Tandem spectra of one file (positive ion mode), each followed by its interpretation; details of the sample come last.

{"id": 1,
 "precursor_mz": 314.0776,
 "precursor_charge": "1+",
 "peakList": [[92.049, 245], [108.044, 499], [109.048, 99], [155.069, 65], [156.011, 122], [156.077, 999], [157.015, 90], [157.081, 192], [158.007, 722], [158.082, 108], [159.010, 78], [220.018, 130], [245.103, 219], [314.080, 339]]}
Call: Fragments with one fitting formula: 158.082 C7H12NO3+, 156.077 C6H10N3O2+, 108.044 C6H6NO+, 92.049 C6H6N+. It comes off at 218 s.

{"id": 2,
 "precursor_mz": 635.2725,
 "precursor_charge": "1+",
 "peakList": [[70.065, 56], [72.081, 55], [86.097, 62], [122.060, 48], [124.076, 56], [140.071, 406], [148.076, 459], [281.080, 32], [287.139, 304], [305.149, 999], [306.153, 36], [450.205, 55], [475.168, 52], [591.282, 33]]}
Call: Fragments with one fitting formula: 140.071 C7H10NO2+, 124.076 C7H10NO+, 86.097 C5H12N+, 72.081 C4H10N+, 70.065 C4H8N+. It comes off at 207 s.

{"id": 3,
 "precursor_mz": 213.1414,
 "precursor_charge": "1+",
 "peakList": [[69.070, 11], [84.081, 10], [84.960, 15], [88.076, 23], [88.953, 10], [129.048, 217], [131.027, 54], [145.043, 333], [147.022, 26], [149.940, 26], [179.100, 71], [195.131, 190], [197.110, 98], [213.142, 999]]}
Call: Mass differences fit H2O to 195.131. It comes off at 215 s.

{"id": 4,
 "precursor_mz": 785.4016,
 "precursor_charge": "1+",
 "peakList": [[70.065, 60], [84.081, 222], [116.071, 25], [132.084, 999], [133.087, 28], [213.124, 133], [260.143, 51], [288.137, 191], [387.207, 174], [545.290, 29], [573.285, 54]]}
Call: Ion C38H57N8O8S+, likely [M+H]+ of C38H56N8O8S; structure open. Confidence 0.78. It comes off at 213 s.
Structure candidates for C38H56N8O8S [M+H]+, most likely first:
CSCCC(C(=O)NC(CCC(N)=O)C(=O)NC(C(=O)NC(Cc1c[nH]c2ccccc12)C(=O)N1CCCC1C(=O)N1CCCC1C(=O)O)C(C)C)N(C)C (in silico) 0.10
not listed 0.90
Peak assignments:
70.065: C4H8N+
84.081: C5H10N+
132.084: C6H14NS+

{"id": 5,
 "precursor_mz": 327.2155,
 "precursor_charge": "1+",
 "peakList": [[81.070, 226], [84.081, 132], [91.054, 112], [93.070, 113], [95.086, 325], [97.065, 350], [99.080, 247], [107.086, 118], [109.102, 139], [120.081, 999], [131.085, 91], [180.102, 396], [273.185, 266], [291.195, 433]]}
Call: Mass differences fit 2 H2O to 291.195, 3 H2O to 273.185. Fragments with one fitting formula: 131.085 C10H11+, 120.081 C8H10N+, 109.102 C8H13+, 107.086 C8H11+, 99.080 C6H11O+, 97.065 C6H9O+, 95.086 C7H11+, 93.070 C7H9+, 91.054 C7H7+, 84.081 C5H10N+, 81.070 C6H9+. It comes off at 211 s.

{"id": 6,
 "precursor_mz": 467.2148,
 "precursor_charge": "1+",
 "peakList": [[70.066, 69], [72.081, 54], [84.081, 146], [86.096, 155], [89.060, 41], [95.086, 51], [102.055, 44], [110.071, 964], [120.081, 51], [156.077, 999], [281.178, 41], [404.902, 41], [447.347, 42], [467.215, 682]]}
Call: Ion formula C24H32N2NaO6+; adduct and structure open. This ion alone may not settle the call. It comes off at 207 s.

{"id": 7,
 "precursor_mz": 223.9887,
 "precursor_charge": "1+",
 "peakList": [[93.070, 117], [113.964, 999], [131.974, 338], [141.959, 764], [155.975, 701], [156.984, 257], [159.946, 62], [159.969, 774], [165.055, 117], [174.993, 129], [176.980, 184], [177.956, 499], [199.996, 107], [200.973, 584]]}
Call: Reads as inorganic or metal-containing ion. Confidence 0.80. It comes off at 211 s.

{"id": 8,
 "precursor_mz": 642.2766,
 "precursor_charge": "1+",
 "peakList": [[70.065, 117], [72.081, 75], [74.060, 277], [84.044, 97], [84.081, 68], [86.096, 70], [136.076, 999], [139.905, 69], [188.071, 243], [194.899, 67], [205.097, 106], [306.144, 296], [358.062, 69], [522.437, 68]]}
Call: Ion C31H40N5O10+, likely [M+H]+ of C31H39N5O10; structure open. Confidence 0.79. It comes off at 209 s.
Structure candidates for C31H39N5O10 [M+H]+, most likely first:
CC(O)C(=O)NC(C(=O)NC(Cc1ccc(O)cc1)C(=O)NC(C(=O)NC(Cc1c[nH]c2ccccc12)C(=O)O)C(C)O)C(C)O (in silico) 0.10
not listed 0.90
Peak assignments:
70.065: C4H8N+
72.081: C4H10N+
74.060: C3H8NO+
84.044: C4H6NO+
84.081: C5H10N+
86.096: C5H12N+
136.076: C8H10NO+
188.071: C11H10NO2+
205.097: C11H13N2O2+
306.144: C15H20N3O4+
358.062: C11H12N5O9+

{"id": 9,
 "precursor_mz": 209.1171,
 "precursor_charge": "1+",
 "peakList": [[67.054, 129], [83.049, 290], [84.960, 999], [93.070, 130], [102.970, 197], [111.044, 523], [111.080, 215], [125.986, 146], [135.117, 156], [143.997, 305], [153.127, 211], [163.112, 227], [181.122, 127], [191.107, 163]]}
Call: Ion formula C12H17O3+; adduct and structure open. Confidence 0.99. It comes off at 212 s.
Peak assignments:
67.054: C5H7+
83.049: C5H7O+
93.070: C7H9+
111.044: C6H7O2+ (C6H10O lost)
111.080: C7H11O+ (C5H6O2 lost)
135.117: C10H15+ (C2H2O3 lost)
153.127: C10H17O+ (C2O2 lost)
163.112: C11H15O+ (CH2O2 lost)
181.122: C11H17O2+ (CO lost)
191.107: C12H15O2+ (H2O lost)

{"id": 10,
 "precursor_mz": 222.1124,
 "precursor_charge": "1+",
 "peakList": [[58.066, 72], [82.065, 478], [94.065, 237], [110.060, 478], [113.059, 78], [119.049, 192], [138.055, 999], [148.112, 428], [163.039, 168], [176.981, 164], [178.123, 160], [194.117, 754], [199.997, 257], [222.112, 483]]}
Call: Ion C12H16NO3+, likely [M+H]+ of C12H15NO3; structure open. Confidence 0.77. It comes off at 214 s.
Structure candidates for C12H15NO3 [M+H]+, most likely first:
CCC(C)C1C(=O)OCc2ccc(C=O)n21 0.42
Cc1ccc(C=O)n1C1C(=O)OC(C)C1C (in silico) 0.03
not listed 0.55
Peak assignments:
58.066: C3H8N+
82.065: C5H8N+
94.065: C6H8N+
110.060: C6H8NO+
113.059: C6H9O2+
119.049: C8H7O+
138.055: C7H8NO2+ (C5H8O lost)
148.112: C10H14N+ (C2H2O3 lost)
163.039: C9H7O3+ (C3H9N lost)
178.123: C11H16NO+ (CO2 lost)
194.117: C11H16NO2+ (CO lost)
222.112: C12H16NO3+ (precursor)

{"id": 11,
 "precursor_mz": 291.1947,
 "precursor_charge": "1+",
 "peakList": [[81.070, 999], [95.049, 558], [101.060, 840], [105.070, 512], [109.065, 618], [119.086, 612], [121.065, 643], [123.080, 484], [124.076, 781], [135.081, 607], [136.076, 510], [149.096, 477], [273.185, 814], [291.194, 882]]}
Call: Mass differences fit H2O to 273.185. Fragments with one fitting formula: 149.096 C10H13O+, 135.081 C9H11O+, 123.080 C8H11O+, 121.065 C8H9O+, 119.086 C9H11+, 109.065 C7H9O+, 105.070 C8H9+, 101.060 C5H9O2+, 95.049 C6H7O+, 81.070 C6H9+. It comes off at 209 s.

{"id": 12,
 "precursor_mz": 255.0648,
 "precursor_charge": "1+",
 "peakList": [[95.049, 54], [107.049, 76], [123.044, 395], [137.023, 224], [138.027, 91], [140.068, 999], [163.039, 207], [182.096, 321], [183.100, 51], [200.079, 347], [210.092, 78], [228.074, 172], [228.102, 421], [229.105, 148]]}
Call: Ion formula C15H11O4+; adduct and structure open. This scan alone may not settle the call. Some main peaks are unassigned, so the spectrum may be mixed. It comes off at 221 s.

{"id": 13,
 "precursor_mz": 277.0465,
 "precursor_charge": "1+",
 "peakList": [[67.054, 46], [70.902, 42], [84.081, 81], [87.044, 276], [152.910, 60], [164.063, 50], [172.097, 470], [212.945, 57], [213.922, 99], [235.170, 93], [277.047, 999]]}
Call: Fragments with one fitting formula: 87.044 C4H7O2+, 67.054 C5H7+. It comes off at 222 s.

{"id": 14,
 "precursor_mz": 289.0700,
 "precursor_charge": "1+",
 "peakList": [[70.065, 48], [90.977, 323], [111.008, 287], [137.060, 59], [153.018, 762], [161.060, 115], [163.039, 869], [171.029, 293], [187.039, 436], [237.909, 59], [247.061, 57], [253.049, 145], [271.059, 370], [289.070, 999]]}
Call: [M+H]+ of C15H12O6; a weak lead is 2',3,4,4',6'-pentahydroxychalcone, O=C(C=Cc1ccc(O)c(O)c1)c1c(O)cc(O)cc1O or something close to it. Confidence 0.67. It comes off at 215 s.
Structure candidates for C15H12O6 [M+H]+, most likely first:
2',3,4,4',6'-pentahydroxychalcone, O=C(C=Cc1ccc(O)c(O)c1)c1c(O)cc(O)cc1O 0.17
Eriodictyol, O=C1CC(c2ccc(O)c(O)c2)Oc2cc(O)cc(O)c21 0.07
O=C(C=Cc1ccc(O)cc1O)c1c(O)cc(O)cc1O 0.03
not listed 0.73
Peak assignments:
111.008: C5H3O3+
137.060: C8H9O2+
153.018: C7H5O4+
161.060: C10H9O2+
163.039: C9H7O3+
171.029: C7H7O5+
187.039: C11H7O3+
247.061: C13H11O5+ (C2H2O lost)
253.049: C15H9O4+ (2 H2O lost)
271.059: C15H11O5+ (H2O lost)
289.070: C15H13O6+ (precursor)

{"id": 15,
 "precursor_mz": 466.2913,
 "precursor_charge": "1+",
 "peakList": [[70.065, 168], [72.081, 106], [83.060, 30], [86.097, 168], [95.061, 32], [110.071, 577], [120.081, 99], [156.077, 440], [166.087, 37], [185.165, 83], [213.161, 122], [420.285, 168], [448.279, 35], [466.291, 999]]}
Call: Ion C24H40N3O6+, likely [M+H]+ of C24H39N3O6; structure open. Class: Carboxylic acids and derivatives. This scan alone may not settle the call. Confidence 0.74. It comes off at 213 s.
Peak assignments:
70.065: C4H8N+
72.081: C4H10N+
83.060: C4H7N2+
86.097: C5H12N+
95.061: C5H7N2+
110.071: C5H8N3+
120.081: C8H10N+
156.077: C6H10N3O2+
166.087: C9H12NO2+
185.165: C10H21N2O+
420.285: C23H38N3O4+ (CH2O2 lost)
448.279: C24H38N3O5+ (H2O lost)
466.291: C24H40N3O6+ (precursor)

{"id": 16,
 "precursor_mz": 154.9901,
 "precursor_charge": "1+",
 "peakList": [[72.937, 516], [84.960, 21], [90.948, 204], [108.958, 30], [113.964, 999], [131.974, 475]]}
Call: Reads as inorganic or metal-containing ion. Confidence 0.80. It comes off at 221 s.

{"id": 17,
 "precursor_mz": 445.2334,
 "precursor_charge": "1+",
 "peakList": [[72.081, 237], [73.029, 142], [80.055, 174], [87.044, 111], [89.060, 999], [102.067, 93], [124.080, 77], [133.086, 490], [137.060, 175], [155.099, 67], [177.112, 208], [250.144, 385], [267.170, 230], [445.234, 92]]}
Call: [M+H]+ of C24H32N2O6; a weak lead is JBIR-94, COc1cc(CCC(=O)NCCCCNC(=O)CCc2ccc(O)c(OC)c2)ccc1O or something close to it. Confidence 0.52. It comes off at 206 s.
Structure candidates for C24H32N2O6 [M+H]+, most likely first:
JBIR-94, COc1cc(CCC(=O)NCCCCNC(=O)CCc2ccc(O)c(OC)c2)ccc1O 0.41
COc1ccc(CCC(=O)NCCCCNC(=O)CCc2ccc(OC)c(O)c2)cc1O (in silico) 0.03
not listed 0.56
Peak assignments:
72.081: C4H10N+
73.029: C3H5O2+
87.044: C4H7O2+
137.060: C8H9O2+
250.144: C14H20NO3+
267.170: C14H23N2O3+
445.234: C24H33N2O6+ (precursor)

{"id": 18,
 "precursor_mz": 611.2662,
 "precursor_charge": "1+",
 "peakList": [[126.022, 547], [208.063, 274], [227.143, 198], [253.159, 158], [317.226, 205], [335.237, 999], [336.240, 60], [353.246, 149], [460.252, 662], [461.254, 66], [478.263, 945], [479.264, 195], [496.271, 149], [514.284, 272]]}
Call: Ion C26H47N2O10S2+, likely [M+NH4]+ of C26H43NO10S2; structure open. Confidence 0.82. It comes off at 229 s.
Peak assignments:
126.022: C2H8NO3S+
208.063: C7H14NO4S+
227.143: C16H19O+
460.252: C22H38NO9+
478.263: C22H40NO10+
514.284: C26H44NO7S+ (H3NO3S lost)

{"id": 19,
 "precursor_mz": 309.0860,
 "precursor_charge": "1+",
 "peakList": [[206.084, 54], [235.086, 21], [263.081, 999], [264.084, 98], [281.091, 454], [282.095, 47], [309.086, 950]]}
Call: [M+H]+ of C17H12N2O4, probably Flazin, O=C(O)c1cc2c([nH]c3ccccc32)c(-c2ccc(CO)o2)n1. Confidence 0.75. It comes off at 231 s.
Structure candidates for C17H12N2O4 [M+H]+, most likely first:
Flazin, O=C(O)c1cc2c([nH]c3ccccc32)c(-c2ccc(CO)o2)n1 0.75
not listed 0.25
Peak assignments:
263.081: C16H11N2O2+ (CH2O2 lost)
281.091: C16H13N2O3+ (CO lost)
309.086: C17H13N2O4+ (precursor)

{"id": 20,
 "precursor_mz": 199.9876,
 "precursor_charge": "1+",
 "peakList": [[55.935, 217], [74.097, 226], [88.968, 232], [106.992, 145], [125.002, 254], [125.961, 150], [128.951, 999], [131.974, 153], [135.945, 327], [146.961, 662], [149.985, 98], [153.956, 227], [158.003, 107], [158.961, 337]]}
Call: Reads as inorganic or metal-containing ion. Confidence 0.80. It comes off at 217 s.

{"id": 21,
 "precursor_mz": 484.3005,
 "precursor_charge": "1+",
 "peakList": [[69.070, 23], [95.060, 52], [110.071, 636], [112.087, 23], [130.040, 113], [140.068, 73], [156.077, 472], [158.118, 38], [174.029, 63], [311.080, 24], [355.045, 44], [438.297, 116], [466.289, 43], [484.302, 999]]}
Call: Ion C24H42N3O7+, likely [M+H]+ of C24H41N3O7; structure open. Class: Carboxylic acids and derivatives. This scan alone may not settle the call. Confidence 0.74. It comes off at 219 s.
Peak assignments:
95.060: C5H7N2+
110.071: C5H8N3+
130.040: C7H4N3+
156.077: C6H10N3O2+
158.118: C8H16NO2+
438.297: C23H40N3O5+ (CH2O2 lost)
466.289: C24H40N3O6+ (H2O lost)
484.302: C24H42N3O7+ (precursor)

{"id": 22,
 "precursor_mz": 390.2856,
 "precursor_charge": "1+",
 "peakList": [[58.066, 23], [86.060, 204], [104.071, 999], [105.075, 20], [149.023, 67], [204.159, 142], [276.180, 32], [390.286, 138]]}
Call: Ranked ion formulas (unconfirmed): C20H40NO6+ (score 0.65, explains 96%). Assuming C20H40NO6+: fragments: 204.159 C10H22NO3+, 149.023 C8H5O3+, 104.071 C4H10NO2+, 86.060 C4H8NO+. It comes off at 230 s.

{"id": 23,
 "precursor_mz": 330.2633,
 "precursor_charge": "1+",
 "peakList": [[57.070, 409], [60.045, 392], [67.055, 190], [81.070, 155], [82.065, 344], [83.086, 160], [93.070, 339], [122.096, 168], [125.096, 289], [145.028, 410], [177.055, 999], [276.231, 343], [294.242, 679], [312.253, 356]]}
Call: Ion C18H36NO4+, likely [M+H]+ of C18H35NO4; structure open. Confidence 0.82. It comes off at 228 s.
Peak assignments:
57.070: C4H9+
60.045: C2H6NO+
67.055: C5H7+
81.070: C6H9+
82.065: C5H8N+
83.086: C6H11+
93.070: C7H9+
122.096: C8H12N+
125.096: C8H13O+
276.231: C18H30NO+ (3 H2O lost)
294.242: C18H32NO2+ (2 H2O lost)
312.253: C18H34NO3+ (H2O lost)

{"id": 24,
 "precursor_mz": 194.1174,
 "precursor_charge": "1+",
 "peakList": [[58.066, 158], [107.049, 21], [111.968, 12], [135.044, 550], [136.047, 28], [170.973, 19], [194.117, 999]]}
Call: Tentatively (4-carboxyphenyl)methyl-trimethylazanium, C[N+](C)(C)Cc1ccc(C(=O)O)cc1 (C11H16NO2, [M]+). Confidence 0.58. It comes off at 220 s.
Structure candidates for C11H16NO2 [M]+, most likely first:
(4-carboxyphenyl)methyl-trimethylazanium, C[N+](C)(C)Cc1ccc(C(=O)O)cc1 0.58
(3-carboxyphenyl)methyl-trimethylazanium, C[N+](C)(C)Cc1cccc(C(=O)O)c1 0.06
not listed 0.36
Peak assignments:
58.066: C3H8N+
135.044: C8H7O2+ (C3H9N lost)
194.117: C11H16NO2+ (precursor)

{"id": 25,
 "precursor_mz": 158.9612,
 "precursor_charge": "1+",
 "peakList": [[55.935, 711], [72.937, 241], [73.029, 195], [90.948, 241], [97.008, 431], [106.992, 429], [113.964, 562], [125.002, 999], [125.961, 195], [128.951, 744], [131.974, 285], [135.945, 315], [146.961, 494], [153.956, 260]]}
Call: Reads as inorganic or metal-containing ion. Confidence 0.80. It comes off at 227 s.

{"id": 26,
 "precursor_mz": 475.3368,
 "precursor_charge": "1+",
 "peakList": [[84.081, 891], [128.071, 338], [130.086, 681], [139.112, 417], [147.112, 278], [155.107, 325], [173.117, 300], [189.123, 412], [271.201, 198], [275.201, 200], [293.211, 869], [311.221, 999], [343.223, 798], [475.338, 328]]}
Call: Tentative composition C24H47N2O7+. Confidence 0.59. It comes off at 214 s.
Peak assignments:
84.081: C5H10N+
128.071: C6H10NO2+
130.086: C6H12NO2+
139.112: C9H15O+
147.112: C6H15N2O2+
155.107: C9H15O2+
173.117: C9H17O3+
189.123: C8H17N2O3+
271.201: C14H27N2O3+
311.221: C18H31O4+
343.223: C17H31N2O5+
475.338: C24H47N2O7+ (precursor)

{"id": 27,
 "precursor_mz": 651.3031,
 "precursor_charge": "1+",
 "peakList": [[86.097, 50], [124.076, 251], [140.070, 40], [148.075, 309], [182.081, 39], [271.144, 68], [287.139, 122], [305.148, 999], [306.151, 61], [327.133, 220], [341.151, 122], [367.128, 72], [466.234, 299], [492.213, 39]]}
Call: Fragments with one fitting formula: 124.076 C7H10NO+. Ranked ion formulas (unconfirmed): C37H44N2NaO7+ (score 0.17, explains 91%). It comes off at 220 s.

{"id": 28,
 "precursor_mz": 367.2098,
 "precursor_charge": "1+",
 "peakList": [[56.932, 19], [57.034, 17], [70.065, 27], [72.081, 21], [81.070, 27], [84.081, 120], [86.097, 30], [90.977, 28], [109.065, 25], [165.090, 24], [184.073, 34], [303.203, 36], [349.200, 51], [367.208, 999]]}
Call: Mass differences fit H2O to 349.200. Fragments with one fitting formula: 109.065 C7H9O+, 86.097 C5H12N+, 84.081 C5H10N+, 81.070 C6H9+, 72.081 C4H10N+, 70.065 C4H8N+, 57.034 C3H5O+. Ranked ion formulas (unconfirmed): C15H32ClN4O4+ (score 0.09, explains 87%). It comes off at 204 s.

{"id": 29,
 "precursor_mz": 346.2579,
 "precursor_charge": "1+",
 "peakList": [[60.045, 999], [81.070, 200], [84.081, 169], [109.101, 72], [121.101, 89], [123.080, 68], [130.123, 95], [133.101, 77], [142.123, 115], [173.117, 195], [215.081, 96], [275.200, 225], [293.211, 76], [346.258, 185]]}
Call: Tentative composition C18H36NO5+. This scan alone may not settle the call. Confidence 0.86. It comes off at 221 s.
Peak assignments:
81.070: C6H9+
109.101: C8H13+
121.101: C9H13+
123.080: C8H11O+
133.101: C10H13+
173.117: C9H17O3+
275.200: C18H27O2+ (H9NO3 lost)
293.211: C18H29O3+ (2 H2O + NH3 lost)
346.258: C18H36NO5+ (precursor)

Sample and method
Organism: Mus musculus
Mass spectrometer: Q Exactive
Preparation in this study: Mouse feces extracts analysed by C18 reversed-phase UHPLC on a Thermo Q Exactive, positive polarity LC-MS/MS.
Medium: normal chow diet
Genotype: ob/ob leptin-deficient
Material: feces
Data set: SEED - Fpr1
